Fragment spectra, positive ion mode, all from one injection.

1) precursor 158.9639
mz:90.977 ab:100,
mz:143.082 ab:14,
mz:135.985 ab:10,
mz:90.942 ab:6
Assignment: Likely inorganic or metal-containing ion. Confidence 0.80. Elutes at 868 s.

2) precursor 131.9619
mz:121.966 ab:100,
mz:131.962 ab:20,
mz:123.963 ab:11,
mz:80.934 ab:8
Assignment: Likely inorganic or metal-containing ion. A better scan would help confirm this. Confidence 0.78. Elutes at 874 s.

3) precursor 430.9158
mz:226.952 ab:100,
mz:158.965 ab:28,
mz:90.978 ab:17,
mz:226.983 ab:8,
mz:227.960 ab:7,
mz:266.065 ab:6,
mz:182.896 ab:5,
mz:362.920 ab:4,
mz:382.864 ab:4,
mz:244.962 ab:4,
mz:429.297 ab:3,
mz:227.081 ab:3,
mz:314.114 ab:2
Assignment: Likely inorganic or metal-containing ion. Confidence 0.80. Elutes at 875 s.

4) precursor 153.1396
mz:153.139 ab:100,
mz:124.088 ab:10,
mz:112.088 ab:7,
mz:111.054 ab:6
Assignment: The ion is C9H17N2+. A better scan would help confirm this. Elutes at 876 s.

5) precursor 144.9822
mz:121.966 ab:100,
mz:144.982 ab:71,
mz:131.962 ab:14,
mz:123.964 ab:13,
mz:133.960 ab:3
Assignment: Likely inorganic or metal-containing ion. Confidence 0.80. Elutes at 876 s.

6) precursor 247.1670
mz:124.087 ab:100 (C6H10N3+),
mz:247.166 ab:27 (C12H19N6+ precursor),
mz:125.091 ab:14,
mz:206.137 ab:6,
mz:205.816 ab:5,
mz:187.014 ab:5,
mz:148.090 ab:5,
mz:164.985 ab:5,
mz:189.107 ab:4
Assignment: The ion is C12H19N6+. A better scan would help confirm this. Confidence 0.97. Elutes at 878 s.

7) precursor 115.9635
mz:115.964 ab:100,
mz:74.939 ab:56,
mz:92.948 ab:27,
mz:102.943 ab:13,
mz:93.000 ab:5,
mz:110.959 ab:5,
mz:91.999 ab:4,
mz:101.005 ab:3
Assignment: Likely inorganic or metal-containing ion. A better scan would help confirm this. Confidence 0.78. Elutes at 881 s.

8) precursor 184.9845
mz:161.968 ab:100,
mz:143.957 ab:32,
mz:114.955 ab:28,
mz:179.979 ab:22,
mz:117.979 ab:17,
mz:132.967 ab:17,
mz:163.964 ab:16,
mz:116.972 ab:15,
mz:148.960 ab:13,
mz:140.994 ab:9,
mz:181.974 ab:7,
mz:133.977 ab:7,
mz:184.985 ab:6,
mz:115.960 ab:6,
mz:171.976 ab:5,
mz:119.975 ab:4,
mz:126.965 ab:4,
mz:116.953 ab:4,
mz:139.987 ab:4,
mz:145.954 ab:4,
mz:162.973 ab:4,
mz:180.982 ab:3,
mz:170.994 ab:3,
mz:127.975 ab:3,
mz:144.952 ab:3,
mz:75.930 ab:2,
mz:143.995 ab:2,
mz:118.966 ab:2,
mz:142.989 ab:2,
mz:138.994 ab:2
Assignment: Likely inorganic or metal-containing ion. Confidence 0.80. Elutes at 881 s.

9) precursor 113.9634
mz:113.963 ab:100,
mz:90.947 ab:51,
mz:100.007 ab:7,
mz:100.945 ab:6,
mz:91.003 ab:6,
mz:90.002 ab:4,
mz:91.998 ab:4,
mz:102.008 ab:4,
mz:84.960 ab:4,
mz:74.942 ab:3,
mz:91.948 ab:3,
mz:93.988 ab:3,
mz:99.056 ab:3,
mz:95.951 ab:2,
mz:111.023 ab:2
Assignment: Likely inorganic or metal-containing ion. Confidence 0.80. Elutes at 884 s.

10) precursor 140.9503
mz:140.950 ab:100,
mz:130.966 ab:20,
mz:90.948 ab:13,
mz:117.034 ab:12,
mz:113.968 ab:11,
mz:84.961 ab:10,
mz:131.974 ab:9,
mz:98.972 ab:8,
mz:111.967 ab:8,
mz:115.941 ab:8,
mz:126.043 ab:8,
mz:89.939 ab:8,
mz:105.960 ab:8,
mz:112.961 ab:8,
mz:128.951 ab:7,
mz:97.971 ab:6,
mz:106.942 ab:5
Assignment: Likely inorganic or metal-containing ion. A better scan would help confirm this. Confidence 0.78. Elutes at 889 s.

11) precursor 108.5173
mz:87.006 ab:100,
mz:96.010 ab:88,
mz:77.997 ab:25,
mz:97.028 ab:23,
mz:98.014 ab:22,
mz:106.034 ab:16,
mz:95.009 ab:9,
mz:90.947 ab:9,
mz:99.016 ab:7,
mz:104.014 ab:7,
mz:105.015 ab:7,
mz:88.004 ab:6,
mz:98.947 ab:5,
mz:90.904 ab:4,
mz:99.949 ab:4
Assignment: Likely inorganic or metal-containing ion. A better scan would help confirm this. Confidence 0.76. Elutes at 890 s.

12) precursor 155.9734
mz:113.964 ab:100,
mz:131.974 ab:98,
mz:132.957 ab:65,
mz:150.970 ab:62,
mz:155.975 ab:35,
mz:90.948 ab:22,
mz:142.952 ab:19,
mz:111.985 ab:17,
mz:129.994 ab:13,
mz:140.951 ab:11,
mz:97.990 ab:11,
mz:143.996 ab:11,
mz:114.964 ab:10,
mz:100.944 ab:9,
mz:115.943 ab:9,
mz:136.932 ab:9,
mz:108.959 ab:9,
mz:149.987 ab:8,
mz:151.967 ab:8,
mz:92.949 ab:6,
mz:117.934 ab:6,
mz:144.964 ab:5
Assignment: Likely inorganic or metal-containing ion. Confidence 0.80. Elutes at 893 s.

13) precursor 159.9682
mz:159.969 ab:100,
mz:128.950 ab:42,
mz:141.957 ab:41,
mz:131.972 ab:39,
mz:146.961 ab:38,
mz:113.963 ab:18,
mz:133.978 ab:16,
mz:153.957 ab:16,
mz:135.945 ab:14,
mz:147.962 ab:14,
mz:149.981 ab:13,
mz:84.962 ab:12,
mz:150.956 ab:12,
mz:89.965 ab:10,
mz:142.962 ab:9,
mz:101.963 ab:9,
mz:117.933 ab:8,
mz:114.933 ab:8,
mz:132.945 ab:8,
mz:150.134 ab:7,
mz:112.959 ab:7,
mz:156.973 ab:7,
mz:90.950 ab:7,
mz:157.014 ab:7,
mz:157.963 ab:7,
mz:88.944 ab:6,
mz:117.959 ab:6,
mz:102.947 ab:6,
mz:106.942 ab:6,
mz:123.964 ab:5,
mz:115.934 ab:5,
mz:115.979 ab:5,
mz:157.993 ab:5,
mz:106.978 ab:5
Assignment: Likely inorganic or metal-containing ion. A better scan would help confirm this. Confidence 0.78. Elutes at 893 s.

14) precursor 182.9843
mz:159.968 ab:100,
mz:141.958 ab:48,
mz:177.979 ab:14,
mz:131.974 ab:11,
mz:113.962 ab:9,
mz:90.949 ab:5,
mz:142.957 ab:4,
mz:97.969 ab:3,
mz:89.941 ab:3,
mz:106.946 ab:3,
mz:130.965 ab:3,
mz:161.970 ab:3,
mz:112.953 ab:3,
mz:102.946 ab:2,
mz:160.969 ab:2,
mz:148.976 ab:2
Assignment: Likely inorganic or metal-containing ion. Confidence 0.80. Elutes at 894 s.

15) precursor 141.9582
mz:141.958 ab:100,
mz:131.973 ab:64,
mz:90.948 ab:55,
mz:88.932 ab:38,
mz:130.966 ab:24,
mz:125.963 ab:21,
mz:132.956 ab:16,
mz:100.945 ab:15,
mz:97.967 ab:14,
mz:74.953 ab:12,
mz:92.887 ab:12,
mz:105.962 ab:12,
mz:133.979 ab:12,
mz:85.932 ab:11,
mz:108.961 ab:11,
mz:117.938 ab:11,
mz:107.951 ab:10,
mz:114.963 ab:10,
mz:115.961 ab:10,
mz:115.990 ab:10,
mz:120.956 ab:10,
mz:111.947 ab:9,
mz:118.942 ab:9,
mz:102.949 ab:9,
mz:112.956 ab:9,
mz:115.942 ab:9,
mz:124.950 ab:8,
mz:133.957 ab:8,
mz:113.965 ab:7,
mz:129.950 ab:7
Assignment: Likely inorganic or metal-containing ion. A better scan would help confirm this. Confidence 0.78. Elutes at 895 s.

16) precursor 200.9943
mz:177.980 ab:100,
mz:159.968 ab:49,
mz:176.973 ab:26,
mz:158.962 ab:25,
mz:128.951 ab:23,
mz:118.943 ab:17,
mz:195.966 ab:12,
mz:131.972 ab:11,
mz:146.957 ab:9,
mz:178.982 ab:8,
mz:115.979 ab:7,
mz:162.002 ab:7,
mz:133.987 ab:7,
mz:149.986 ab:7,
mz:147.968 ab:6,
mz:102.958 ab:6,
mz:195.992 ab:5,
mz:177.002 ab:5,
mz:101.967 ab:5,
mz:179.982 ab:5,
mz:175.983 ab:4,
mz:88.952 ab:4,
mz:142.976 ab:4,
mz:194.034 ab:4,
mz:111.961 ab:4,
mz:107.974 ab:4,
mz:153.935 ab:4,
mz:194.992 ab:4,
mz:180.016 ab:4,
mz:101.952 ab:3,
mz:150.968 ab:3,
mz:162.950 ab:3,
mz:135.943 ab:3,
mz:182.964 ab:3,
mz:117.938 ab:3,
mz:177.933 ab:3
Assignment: Likely inorganic or metal-containing ion. Confidence 0.80. Elutes at 897 s.

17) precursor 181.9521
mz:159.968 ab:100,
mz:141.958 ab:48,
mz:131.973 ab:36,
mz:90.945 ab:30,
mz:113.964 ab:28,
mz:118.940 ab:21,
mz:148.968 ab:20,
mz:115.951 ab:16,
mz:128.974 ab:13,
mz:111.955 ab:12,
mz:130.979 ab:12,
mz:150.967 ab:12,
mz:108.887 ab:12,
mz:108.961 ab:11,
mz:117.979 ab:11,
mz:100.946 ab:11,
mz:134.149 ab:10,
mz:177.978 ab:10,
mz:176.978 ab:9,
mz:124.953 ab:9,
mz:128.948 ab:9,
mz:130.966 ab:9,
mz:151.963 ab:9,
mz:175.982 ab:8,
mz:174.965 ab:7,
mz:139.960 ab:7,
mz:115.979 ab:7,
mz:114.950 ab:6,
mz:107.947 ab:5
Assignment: Likely inorganic or metal-containing ion. A better scan would help confirm this. Confidence 0.78. Elutes at 900 s.

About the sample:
Species: Citrus sinensis
MS platform: maXis 4G
Study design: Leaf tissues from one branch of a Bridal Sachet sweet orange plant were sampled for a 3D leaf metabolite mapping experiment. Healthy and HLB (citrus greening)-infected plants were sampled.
This injection: extract: ethanol (100%); material: leaf
Project: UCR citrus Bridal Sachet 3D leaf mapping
Tags: citrus, orange, HLB, greening, leaf
